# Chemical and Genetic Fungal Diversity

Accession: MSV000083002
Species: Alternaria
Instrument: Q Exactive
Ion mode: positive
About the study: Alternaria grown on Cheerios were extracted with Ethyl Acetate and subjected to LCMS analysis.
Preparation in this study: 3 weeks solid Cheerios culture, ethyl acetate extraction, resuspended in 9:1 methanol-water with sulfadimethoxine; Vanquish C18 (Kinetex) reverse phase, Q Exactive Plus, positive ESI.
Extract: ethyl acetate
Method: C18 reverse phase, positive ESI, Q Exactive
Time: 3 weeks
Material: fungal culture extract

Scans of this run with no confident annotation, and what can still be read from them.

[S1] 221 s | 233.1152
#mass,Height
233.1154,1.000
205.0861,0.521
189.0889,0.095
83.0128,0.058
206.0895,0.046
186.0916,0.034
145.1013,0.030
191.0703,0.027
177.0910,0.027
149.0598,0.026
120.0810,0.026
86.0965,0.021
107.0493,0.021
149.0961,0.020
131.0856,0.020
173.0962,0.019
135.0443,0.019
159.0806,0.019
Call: Ion formula probably C12H18NaO3+. A better scan would help confirm this.

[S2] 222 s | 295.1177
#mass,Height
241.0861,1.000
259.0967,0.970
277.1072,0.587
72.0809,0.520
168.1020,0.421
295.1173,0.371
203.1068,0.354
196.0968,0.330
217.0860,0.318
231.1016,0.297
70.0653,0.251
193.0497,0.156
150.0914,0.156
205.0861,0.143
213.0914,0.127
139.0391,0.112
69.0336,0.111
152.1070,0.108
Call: Neutral losses: H2O to 277.1072, 2 H2O to 259.0967, 3 H2O to 241.0861, CH2O2 + H2O to 231.1016. Small ions: 152.1070 C9H14NO+, 150.0914 C9H12NO+, 139.0391 C7H7O3+, 72.0809 C4H10N+, 70.0653 C4H8N+, 69.0336 C4H5O+. Commonly read as 70.0653 (proline immonium), though other structures fit. No confident formula. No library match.

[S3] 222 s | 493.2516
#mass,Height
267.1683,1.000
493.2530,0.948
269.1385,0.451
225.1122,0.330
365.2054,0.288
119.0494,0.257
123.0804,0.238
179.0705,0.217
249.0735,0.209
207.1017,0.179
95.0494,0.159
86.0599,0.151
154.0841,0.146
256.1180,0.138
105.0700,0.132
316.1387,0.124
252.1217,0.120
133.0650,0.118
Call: Small ions: 123.0804 C8H11O+, 105.0700 C8H9+, 95.0494 C6H7O+, 86.0599 C4H8NO+. No confident formula. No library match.

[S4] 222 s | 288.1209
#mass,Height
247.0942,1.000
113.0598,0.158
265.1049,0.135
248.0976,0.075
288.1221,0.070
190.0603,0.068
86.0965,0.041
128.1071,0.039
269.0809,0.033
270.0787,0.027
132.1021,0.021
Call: Ion formula probably C14H19NNaO4+. This ion alone may not settle the call.
Annotated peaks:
86.0965 C5H12N+
113.0598 C6H9O2+ (C8H10NNaO2 lost)
247.0942 C12H16NaO4+ (C2H3N lost)
288.1221 precursor

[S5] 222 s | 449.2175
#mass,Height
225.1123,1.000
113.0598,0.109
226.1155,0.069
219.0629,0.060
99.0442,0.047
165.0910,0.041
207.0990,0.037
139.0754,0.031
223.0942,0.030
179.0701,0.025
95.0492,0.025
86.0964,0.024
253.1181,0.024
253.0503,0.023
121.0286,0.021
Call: Ion formula probably C24H33O8+.
Annotated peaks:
99.0442 C5H7O2+
113.0598 C6H9O2+
165.0910 C10H13O2+
225.1123 C12H17O4+

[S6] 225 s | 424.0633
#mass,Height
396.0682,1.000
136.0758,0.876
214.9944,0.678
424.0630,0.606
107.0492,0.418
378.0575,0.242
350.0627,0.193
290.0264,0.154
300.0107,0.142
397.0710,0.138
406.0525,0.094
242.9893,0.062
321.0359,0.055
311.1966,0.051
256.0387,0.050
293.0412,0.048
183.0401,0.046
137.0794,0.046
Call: Likely formula C17H17N3O6S2 ([M+H]+, ion C17H18N3O6S2+).
Annotated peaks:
107.0492 C7H7O+
136.0758 C8H10NO+
183.0401 C7H7N2O4+
256.0387 C9H10N3O4S+ (C8H8O2S lost)
290.0264 C9H12N3O4S2+ (C8H6O2 lost)
293.0412 C13H13N2O2S2+ (C4H5NO4 lost)
300.0107 C10H10N3O4S2+ (C7H8O2 lost)
321.0359 C14H13N2O3S2+ (C3H5NO3 lost)
350.0627 C15H16N3O3S2+ (C2H2O3 lost)
378.0575 C16H16N3O4S2+ (CH2O2 lost)
396.0682 C16H18N3O5S2+ (CO lost)
406.0525 C17H16N3O5S2+ (H2O lost)
424.0630 precursor

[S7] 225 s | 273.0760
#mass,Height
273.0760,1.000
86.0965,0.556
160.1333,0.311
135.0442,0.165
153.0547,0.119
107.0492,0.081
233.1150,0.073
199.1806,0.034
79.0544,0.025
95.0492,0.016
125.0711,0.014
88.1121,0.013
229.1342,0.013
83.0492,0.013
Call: Small ions: 153.0547 C8H9O3+, 107.0492 C7H7O+, 86.0965 C5H12N+. Commonly read as 86.0965 (leucine or isoleucine immonium), though other structures fit. No confident formula. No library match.

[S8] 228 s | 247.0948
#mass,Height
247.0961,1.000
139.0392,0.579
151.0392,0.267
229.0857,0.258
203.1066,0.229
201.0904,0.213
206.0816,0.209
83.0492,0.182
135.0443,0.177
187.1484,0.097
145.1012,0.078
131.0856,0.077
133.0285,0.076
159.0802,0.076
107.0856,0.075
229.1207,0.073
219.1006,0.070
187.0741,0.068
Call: Neutral losses: CO to 219.1006, CH2O2 to 201.0904, C2H4O2 to 187.0741. Small ions: 145.1012 C11H13+, 139.0392 C7H7O3+, 131.0856 C10H11+, 107.0856 C8H11+, 83.0492 C5H7O+. No confident formula. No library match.

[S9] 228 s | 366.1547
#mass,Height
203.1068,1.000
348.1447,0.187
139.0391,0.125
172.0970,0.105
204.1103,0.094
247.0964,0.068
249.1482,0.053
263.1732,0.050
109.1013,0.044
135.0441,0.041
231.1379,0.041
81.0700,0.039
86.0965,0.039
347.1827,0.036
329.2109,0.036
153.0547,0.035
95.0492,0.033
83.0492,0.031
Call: Likely formula C18H20O7 ([M+NH4]+, ion C18H24NO7+). A better scan would help confirm this.
Ranked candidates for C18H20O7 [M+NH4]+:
0.14 CC(=O)Oc1cc2c(c(OC(C)=O)c1)C(=O)CCCC(C)OC(=O)C2
0.86 other
Annotated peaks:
109.1013 C8H13+
135.0441 C8H7O2+
139.0391 C7H7O3+
172.0970 C8H14NO3+ (C10H10O4 lost)
203.1068 C13H15O2+ (C5H9NO5 lost)
231.1379 C15H19O2+ (C3H5NO5 lost)
247.0964 C14H15O4+ (C4H9NO3 lost)
249.1482 C15H21O3+ (C3H3NO4 lost)
348.1447 C18H22NO6+ (H2O lost)

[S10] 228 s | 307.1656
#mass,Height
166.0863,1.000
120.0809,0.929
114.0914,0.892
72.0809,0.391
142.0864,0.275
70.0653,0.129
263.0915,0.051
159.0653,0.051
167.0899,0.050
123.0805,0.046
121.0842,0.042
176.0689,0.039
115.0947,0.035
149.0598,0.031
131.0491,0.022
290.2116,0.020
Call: Tentatively Acetyl-valyl-phenylalanine, CC(=O)NC(C(=O)NC(Cc1ccccc1)C(=O)O)C(C)C or a related isomer (C16H22N2O4, [M+H]+). Likely class: Carboxylic acids and derivatives.
Ranked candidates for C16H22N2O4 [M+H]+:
0.55 Acetyl-valyl-phenylalanine, CC(=O)NC(C(=O)NC(Cc1ccccc1)C(=O)O)C(C)C
0.45 other
Annotated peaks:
70.0653 C4H8N+
72.0809 C4H10N+
114.0914 C6H12NO+ (C10H11NO3 lost)
120.0809 C8H10N+ (C8H13NO4 lost)
123.0805 C8H11O+ (C8H12N2O3 lost)
142.0864 C7H12NO2+ (C9H11NO2 lost)
159.0653 C7H11O4+ (C9H12N2 lost)
166.0863 C9H12NO2+ (C7H11NO2 lost)

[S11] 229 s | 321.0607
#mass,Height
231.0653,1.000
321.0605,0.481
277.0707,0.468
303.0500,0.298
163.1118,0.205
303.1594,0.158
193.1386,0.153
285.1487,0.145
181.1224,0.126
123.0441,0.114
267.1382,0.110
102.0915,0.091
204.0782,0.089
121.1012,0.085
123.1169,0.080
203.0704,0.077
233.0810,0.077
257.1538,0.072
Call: Tentatively alternarian acid, COc1cc(O)c(C(=O)O)c(-c2c(C)cc(C(=O)O)oc2=O)c1 or a related isomer (C15H12O8, [M+H]+).
Ranked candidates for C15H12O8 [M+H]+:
0.09 alternarian acid, COc1cc(O)c(C(=O)O)c(-c2c(C)cc(C(=O)O)oc2=O)c1
0.05 Alternatain B, COc1cc(O)c(C(=O)O)c(-c2cc(=O)oc(C(=O)O)c2C)c1
0.86 other
Annotated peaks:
123.0441 C7H7O2+ (C8H6O6 lost)
203.0704 C12H11O3+ (C3H2O5 lost)
231.0653 C13H11O4+ (C2H2O4 lost)
233.0810 C13H13O4+ (C2O4 lost)
277.0707 C14H13O6+ (CO2 lost)
303.0500 C15H11O7+ (H2O lost)
321.0605 precursor

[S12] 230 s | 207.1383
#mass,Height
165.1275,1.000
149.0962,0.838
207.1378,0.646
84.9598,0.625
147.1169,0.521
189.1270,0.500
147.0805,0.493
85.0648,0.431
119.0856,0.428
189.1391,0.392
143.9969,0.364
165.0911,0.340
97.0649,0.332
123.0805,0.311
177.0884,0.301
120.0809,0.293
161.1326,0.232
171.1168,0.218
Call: Neutral losses: H2O to 189.1270, C2H2O to 165.1275, C3H6 to 165.0911, C2H4O2 to 147.1169. Small ions: 165.1275 C11H17O+, 161.1326 C12H17+, 149.0962 C10H13O+, 147.1169 C11H15+, 123.0805 C8H11O+, 119.0856 C9H11+, 97.0649 C6H9O+, 85.0648 C5H9O+. No confident formula. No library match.

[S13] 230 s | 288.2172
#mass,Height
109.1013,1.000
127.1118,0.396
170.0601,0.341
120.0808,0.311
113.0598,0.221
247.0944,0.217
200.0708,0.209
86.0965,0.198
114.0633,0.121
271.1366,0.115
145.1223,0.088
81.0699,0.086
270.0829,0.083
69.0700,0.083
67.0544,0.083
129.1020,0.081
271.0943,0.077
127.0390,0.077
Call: Ion formula probably C15H30NO4+.
Annotated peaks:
67.0544 C5H7+
69.0700 C5H9+
81.0699 C6H9+
109.1013 C8H13+ (C7H17NO4 lost)
113.0598 C6H9O2+ (C9H21NO2 lost)
127.0390 C6H7O3+ (C9H23NO lost)
127.1118 C8H15O+ (C7H15NO3 lost)
145.1223 C8H17O2+ (C7H13NO2 lost)

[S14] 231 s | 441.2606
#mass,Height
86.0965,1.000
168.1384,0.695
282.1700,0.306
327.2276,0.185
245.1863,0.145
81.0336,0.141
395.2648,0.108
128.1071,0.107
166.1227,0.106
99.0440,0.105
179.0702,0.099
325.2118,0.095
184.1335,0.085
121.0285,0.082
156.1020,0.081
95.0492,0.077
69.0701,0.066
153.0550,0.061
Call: Small ions: 168.1384 C10H18NO+, 166.1227 C10H16NO+, 156.1020 C8H14NO2+, 153.0550 C8H9O3+, 128.1071 C7H14NO+, 99.0440 C5H7O2+, 95.0492 C6H7O+, 86.0965 C5H12N+, 81.0336 C5H5O+, 69.0701 C5H9+. Commonly read as 86.0965 (leucine or isoleucine immonium), though other structures fit. Formula candidates: C22H37N2O7+ 0.38. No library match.

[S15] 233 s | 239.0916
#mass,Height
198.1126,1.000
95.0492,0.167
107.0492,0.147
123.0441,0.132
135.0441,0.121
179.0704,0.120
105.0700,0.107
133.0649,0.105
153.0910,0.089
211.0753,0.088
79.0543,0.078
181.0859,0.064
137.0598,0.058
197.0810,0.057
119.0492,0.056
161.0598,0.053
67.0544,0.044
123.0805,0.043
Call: Likely formula C12H14O5 ([M+H]+, ion C12H15O5+). Much of the strong signal is not assigned to this ion.

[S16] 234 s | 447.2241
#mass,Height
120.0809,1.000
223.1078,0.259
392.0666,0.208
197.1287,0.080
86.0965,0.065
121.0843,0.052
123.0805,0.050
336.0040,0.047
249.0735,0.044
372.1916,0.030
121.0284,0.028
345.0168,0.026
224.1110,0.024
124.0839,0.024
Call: Likely formula C22H30N4O6 ([M+H]+, ion C22H31N4O6+). Likely class: Polypeptides.
Annotated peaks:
86.0965 C5H12N+
120.0809 C8H10N+
123.0805 C8H11O+
197.1287 C10H17N2O2+
223.1078 C11H15N2O3+

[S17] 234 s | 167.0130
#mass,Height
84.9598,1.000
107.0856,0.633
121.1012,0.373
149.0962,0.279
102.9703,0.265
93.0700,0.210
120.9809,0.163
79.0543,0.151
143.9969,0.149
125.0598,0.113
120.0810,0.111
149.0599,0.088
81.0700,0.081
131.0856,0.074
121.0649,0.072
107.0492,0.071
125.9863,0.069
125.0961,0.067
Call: Likely calcium adduct ion: CaC5H7N2O2+. A better scan would help confirm this.

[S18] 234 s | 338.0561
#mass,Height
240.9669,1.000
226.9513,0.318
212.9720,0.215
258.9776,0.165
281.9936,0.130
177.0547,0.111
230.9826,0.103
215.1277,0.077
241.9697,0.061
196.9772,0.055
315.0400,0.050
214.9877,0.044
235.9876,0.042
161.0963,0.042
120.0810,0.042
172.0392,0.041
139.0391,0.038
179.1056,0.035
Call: Likely inorganic or metal-containing ion.

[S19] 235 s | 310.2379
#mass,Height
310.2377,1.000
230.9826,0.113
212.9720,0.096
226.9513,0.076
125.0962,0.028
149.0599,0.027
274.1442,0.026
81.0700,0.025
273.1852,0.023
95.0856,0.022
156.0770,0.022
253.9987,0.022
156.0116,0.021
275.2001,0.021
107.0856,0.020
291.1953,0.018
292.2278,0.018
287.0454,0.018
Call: Likely formula C18H28O3 ([M+NH4]+, ion C18H32NO3+).

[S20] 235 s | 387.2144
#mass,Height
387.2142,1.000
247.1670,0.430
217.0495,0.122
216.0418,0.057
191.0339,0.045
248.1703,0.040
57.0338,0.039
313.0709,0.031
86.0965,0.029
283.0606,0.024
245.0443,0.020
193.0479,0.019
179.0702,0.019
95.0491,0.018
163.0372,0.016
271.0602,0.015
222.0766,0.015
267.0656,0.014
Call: Likely formula C21H32O5 ([M+Na]+, ion C21H32NaO5+). A better scan would help confirm this.
Annotated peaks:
57.0338 C3H5O+
95.0491 C6H7O+
179.0702 C10H11O3+
191.0339 C10H7O4+ (C11H25NaO lost)
193.0479 C8H10NaO4+ (C13H22O lost)
247.1670 C14H24NaO2+ (C7H8O3 lost)
387.2142 precursor

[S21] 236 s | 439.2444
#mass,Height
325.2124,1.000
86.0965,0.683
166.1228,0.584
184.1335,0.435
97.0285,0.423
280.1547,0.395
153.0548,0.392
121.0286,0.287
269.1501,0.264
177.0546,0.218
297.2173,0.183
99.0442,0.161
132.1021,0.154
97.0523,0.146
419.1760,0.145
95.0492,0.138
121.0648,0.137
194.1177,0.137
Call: Formula candidates: C22H35N2O7+ 0.51. Under C22H35N2O7+: fragment formulas: 325.2124 C17H29N2O4+, 297.2173 C16H29N2O3+, 280.1547 C15H22NO4+, 269.1501 C13H21N2O4+, 194.1177 C11H16NO2+, 184.1335 C10H18NO2+, 177.0546 C10H9O3+, 166.1228 C10H16NO+, 153.0548 C8H9O3+, 132.1021 C6H14NO2+, 121.0648 C8H9O+, 121.0286 C7H5O2+, 99.0442 C5H7O2+, 97.0285 C5H5O2+, 95.0492 C6H7O+, 86.0965 C5H12N+. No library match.

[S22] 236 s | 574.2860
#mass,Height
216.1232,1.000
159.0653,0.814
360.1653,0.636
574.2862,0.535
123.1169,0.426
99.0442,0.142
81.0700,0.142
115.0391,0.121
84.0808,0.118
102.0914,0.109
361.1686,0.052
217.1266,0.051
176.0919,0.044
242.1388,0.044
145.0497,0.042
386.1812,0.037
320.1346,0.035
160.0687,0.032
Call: Ion formula probably C27H44NO12+.
Annotated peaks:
81.0700 C6H9+
84.0808 C5H10N+
99.0442 C5H7O2+
102.0914 C5H12NO+
115.0391 C5H7O3+
123.1169 C9H15+
145.0497 C6H9O4+
159.0653 C7H11O4+
176.0919 C7H14NO4+
216.1232 C10H18NO4+
242.1388 C12H20NO4+
360.1653 C16H26NO8+
574.2862 precursor

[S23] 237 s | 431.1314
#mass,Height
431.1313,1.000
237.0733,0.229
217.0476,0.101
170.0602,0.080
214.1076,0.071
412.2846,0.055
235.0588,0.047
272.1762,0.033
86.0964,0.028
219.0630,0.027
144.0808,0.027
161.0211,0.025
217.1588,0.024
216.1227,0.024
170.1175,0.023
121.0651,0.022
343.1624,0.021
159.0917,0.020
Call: Small ions: 170.1175 C9H16NO2+, 159.0917 C10H11N2+, 144.0808 C10H10N+, 121.0651 C8H9O+, 86.0964 C5H12N+. No confident formula. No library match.

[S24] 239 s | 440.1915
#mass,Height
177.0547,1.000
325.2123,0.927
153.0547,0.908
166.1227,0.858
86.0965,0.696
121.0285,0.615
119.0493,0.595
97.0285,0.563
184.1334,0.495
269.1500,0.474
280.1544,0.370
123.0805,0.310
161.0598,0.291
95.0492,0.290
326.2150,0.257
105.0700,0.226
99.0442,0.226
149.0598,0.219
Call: Ion formula probably C21H30NO9+.
Annotated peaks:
95.0492 C6H7O+
97.0285 C5H5O2+
99.0442 C5H7O2+
105.0700 C8H9+
119.0493 C8H7O+
121.0285 C7H5O2+
123.0805 C8H11O+
149.0598 C9H9O2+
153.0547 C8H9O3+
161.0598 C10H9O2+
166.1227 C10H16NO+
177.0547 C10H9O3+
184.1334 C10H18NO2+
280.1544 C15H22NO4+ (C6H8O5 lost)

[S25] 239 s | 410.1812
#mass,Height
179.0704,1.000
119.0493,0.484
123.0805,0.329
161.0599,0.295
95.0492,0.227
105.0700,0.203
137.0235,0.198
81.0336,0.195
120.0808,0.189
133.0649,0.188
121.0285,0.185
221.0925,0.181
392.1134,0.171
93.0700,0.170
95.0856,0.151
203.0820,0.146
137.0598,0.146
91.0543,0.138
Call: Ion formula probably C20H28NO8+.
Ranked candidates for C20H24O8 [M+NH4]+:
0.20 Vermiculine, CC(=O)CC1CCC(=O)C=CC(=O)OC(CC(C)=O)CCC(=O)C=CC(=O)O1
0.13 Vermiculinic acid, CC(=O)C=CCCC(=O)C=CC(=O)OC(CCC(=O)C=CC(=O)O)CC(C)=O
0.67 other
Annotated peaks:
81.0336 C5H5O+
91.0543 C7H7+
93.0700 C7H9+
95.0492 C6H7O+
95.0856 C7H11+
105.0700 C8H9+
119.0493 C8H7O+
121.0285 C7H5O2+
123.0805 C8H11O+
133.0649 C9H9O+
137.0235 C7H5O3+
137.0598 C8H9O2+
161.0599 C10H9O2+
179.0704 C10H11O3+
